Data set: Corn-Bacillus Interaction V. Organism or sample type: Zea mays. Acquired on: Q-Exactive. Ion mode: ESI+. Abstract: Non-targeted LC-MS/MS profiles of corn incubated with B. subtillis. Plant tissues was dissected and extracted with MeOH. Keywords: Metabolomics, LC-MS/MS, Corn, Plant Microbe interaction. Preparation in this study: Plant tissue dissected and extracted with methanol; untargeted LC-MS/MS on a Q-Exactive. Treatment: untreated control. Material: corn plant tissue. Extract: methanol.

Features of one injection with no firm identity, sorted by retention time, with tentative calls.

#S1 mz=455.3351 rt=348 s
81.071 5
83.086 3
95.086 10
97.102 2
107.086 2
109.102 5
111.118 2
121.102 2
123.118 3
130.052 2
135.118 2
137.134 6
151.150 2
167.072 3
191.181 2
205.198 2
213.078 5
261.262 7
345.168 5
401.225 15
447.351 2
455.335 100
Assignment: Composition C24H48NaO6+; not identified further. Another ion of the same compound would help confirm this.

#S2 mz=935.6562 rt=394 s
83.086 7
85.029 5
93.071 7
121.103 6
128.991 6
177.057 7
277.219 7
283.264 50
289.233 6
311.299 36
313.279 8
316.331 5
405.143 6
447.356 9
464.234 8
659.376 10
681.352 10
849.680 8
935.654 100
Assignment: Low-mass fragments fit 93.071 C7H9+, 85.029 C4H5O2+, 83.086 C6H11+.

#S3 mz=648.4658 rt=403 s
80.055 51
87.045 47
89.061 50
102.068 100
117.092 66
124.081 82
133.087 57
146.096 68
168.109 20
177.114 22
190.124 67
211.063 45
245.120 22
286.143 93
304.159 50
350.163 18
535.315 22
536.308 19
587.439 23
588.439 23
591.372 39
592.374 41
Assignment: Low-mass fragments fit 89.061 C4H9O2+, 87.045 C4H7O2+. Commonly read as 89.061 (polyethylene glycol unit), though other structures fit.
